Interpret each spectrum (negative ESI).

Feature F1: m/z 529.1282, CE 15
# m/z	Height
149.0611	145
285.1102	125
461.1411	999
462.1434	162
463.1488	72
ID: Ranked ion formulas (unconfirmed): C25H25N2O9S- (score 0.10, explains 87%). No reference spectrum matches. RT 339 s.

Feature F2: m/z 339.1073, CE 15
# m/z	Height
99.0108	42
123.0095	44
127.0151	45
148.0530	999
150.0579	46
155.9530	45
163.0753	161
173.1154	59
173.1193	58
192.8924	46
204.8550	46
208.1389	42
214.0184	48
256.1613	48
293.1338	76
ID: Likely formula C16H20O8 ([M-H]-, ion C16H19O8-). RT 340 s.
Chance of each structure for C16H20O8 [M-H]-: 15% isoeugenol-O-glucuronide, CC=Cc1ccc(OC2OC(C(=O)O)C(O)C(O)C2O)c(OC)c1; 85% not listed
Fragment ions: 163.0753 = C10H11O2-

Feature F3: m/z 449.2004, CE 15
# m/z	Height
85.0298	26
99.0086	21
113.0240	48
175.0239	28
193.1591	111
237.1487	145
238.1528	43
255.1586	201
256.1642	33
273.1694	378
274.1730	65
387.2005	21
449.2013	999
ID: Tentative composition C20H33O11-. RT 342 s.
Fragment ions: 85.0298 = C4H5O2-; 99.0086 = C4H3O3-; 113.0240 = C5H5O3-; 175.0239 = C6H7O6-; 193.1591 = C13H21O-; 237.1487 = C14H21O3-; 255.1586 = C14H23O4-; 273.1694 = C14H25O5-; 387.2005 = C19H31O8- loss of CH2O3; 449.2013 = C20H33O11- precursor

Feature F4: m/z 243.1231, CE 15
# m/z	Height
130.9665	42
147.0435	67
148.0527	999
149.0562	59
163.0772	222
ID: Composition C12H19O5-; not identified further. This scan alone may not settle the call. The spectrum may be mixed. RT 344 s.
Fragment ions: 163.0772 = C10H11O2- loss of C2H8O3

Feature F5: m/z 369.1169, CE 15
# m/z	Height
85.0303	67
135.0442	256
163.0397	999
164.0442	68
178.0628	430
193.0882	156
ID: Tentative composition C17H21O9-. This scan alone may not settle the call. RT 346 s.
Fragment ions: 85.0303 = C4H5O2-; 135.0442 = C8H7O2-; 163.0397 = C9H7O3-; 193.0882 = C11H13O3-

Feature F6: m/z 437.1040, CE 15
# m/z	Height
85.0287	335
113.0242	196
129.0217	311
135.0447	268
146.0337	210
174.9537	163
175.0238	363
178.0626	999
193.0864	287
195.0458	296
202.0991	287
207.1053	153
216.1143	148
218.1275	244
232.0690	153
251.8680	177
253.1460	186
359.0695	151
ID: Ranked ion formulas (unconfirmed): C15H21N2O13- (score 0.40, explains 88%). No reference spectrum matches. RT 346 s.

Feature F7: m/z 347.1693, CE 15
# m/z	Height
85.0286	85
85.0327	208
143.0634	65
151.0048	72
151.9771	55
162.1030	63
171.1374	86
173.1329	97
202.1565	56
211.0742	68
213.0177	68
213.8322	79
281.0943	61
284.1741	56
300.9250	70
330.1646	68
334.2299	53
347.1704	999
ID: Tentative composition C16H27O8-. This scan alone may not settle the call. RT 349 s.

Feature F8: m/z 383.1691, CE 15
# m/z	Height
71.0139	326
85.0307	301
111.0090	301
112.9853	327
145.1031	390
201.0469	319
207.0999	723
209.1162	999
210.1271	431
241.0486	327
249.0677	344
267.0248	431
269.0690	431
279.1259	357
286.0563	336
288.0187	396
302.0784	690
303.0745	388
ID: Tentative composition C19H27O8-. This scan alone may not settle the call. Some main peaks are unassigned, so the spectrum may be mixed. RT 351 s.

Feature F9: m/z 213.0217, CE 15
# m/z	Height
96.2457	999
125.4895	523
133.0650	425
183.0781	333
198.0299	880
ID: Composition C9H9O4S-; not identified further. This scan alone may not settle the call. Some main peaks are unassigned, so the spectrum may be mixed. RT 353 s.

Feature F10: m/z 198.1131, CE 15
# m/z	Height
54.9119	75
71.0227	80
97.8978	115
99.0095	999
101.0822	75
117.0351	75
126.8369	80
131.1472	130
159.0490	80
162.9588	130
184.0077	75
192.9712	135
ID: Likely formula C10H17NO3 ([M-H]-, ion C10H16NO3-). This scan alone may not settle the call. RT 357 s.
Fragment ions: 99.0095 = C4H3O3- loss of C6H13N; 117.0351 = C8H5O- loss of C2H11NO2

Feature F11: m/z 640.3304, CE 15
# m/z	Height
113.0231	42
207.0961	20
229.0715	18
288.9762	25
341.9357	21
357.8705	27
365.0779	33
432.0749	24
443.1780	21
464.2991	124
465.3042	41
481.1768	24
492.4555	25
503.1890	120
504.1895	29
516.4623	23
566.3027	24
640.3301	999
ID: Precursor loses C6H8O6 to 464.2991. Ranked ion formulas (unconfirmed): C32H51NO10P- (score 0.35, explains 61%). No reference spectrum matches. RT 358 s.

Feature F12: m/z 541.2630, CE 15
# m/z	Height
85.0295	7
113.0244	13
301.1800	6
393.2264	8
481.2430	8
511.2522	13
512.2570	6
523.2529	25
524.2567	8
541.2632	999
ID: Tentative composition C27H41O11-. This scan alone may not settle the call. RT 362 s.
Fragment ions: 85.0295 = C4H5O2-; 113.0244 = C5H5O3-; 301.1800 = C19H25O3-; 393.2264 = C22H33O6-; 481.2430 = C25H37O9- loss of C2H4O2; 511.2522 = C26H39O10- loss of CH2O; 523.2529 = C27H39O10- loss of H2O; 541.2632 = C27H41O11- precursor

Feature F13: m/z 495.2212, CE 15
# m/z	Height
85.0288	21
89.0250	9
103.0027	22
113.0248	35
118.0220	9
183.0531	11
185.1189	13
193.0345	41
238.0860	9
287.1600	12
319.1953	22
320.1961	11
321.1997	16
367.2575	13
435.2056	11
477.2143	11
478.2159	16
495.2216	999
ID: Tentative composition C25H35O10-. This scan alone may not settle the call. RT 363 s.
Fragment ions: 85.0288 = C4H5O2-; 89.0250 = C3H5O3-; 103.0027 = C3H3O4-; 113.0248 = C5H5O3-; 185.1189 = C10H17O3-; 193.0345 = C6H9O7-; 435.2056 = C23H31O8- loss of C2H4O2; 477.2143 = C25H33O9- loss of H2O; 495.2216 = C25H35O10- precursor

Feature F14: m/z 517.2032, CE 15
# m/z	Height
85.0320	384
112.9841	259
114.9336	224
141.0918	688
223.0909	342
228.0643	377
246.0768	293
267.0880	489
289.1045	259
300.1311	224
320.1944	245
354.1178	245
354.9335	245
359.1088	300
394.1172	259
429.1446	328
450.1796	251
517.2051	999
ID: Tentative composition C25H34NaO10-. This ion alone may not settle the call. RT 364 s.

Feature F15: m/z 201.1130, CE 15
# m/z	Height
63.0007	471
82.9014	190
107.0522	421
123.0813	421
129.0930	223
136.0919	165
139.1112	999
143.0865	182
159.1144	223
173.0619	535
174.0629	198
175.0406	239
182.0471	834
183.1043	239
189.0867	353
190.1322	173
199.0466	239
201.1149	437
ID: Composition C10H17O4-; not identified further. Some main peaks are unassigned, so the spectrum may be mixed. RT 366 s.

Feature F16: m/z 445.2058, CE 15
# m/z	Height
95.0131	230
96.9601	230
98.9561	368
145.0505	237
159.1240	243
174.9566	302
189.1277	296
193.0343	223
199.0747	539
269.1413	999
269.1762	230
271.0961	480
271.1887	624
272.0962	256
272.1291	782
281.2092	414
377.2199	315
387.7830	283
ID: Tentative composition C21H33O10-. This scan alone may not settle the call. RT 367 s.

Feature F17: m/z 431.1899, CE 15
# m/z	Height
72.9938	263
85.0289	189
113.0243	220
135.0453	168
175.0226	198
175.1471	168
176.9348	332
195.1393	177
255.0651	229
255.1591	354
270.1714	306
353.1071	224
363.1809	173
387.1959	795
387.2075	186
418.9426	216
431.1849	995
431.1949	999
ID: Tentative composition C20H31O10-. This scan alone may not settle the call. RT 371 s.

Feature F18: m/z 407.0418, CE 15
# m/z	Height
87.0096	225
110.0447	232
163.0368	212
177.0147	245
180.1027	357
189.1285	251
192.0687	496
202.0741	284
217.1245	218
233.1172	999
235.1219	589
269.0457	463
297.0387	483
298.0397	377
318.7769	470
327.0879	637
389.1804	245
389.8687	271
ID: Composition C18H15O9S-; not identified further. This scan alone may not settle the call. Some main peaks are unassigned, so the spectrum may be mixed. RT 373 s.

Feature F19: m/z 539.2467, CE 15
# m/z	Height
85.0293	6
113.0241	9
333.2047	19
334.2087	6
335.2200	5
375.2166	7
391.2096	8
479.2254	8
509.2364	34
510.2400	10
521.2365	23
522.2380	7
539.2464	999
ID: Precursor loses H2O to 521.2365, CH2O to 509.2364, C2H4O2 to 479.2254. Ranked ion formulas (unconfirmed): C22H39N2O13- (score 0.47, explains 93%). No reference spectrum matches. RT 374 s.

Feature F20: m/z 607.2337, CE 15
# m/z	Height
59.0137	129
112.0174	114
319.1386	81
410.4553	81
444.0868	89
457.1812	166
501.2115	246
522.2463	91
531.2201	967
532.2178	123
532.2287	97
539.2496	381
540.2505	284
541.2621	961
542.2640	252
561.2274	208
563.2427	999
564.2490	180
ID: Precursor loses CO2 to 563.2427, CH2O2 to 561.2274. No formula scored well. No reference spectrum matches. RT 376 s.

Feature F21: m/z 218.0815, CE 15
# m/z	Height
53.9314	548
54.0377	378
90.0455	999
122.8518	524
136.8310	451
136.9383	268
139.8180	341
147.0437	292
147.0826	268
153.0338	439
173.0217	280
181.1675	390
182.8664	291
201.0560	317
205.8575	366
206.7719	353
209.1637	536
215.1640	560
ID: Tentative composition C12H12NO3-. This scan alone may not settle the call. Some main peaks are unassigned, so the spectrum may be mixed. RT 377 s.

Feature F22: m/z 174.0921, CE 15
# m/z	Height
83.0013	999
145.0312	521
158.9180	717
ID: Composition C11H12NO-; not identified further. This scan alone may not settle the call. Some main peaks are unassigned, so the spectrum may be mixed. RT 381 s.

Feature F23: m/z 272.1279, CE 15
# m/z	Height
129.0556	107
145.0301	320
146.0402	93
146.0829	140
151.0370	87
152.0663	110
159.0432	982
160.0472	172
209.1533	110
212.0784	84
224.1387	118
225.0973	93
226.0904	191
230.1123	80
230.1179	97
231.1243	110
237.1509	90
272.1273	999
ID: Composition C16H18NO3-; not identified further. This scan alone may not settle the call. RT 389 s.

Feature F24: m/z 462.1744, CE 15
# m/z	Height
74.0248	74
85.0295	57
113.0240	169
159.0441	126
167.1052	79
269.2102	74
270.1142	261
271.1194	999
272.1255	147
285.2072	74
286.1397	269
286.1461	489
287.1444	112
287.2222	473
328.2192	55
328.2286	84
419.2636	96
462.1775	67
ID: No formula scored well. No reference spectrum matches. RT 389 s.

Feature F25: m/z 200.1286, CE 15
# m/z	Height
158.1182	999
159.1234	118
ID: Likely formula C10H19NO3 ([M-H]-, ion C10H18NO3-). This scan alone may not settle the call. RT 391 s.
Chance of each structure for C10H19NO3 [M-H]-: 21% N-Acetylaminooctanoic acid, CCCCCCC(NC(C)=O)C(=O)O; 8% 2-acetamido-6-methylheptanoic acid, CC(=O)NC(CCCC(C)C)C(=O)O; 71% not listed
Fragment ions: 158.1182 = C8H16NO2- loss of C2H2O

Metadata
Acquired on: Waters SYNAPT G2-S
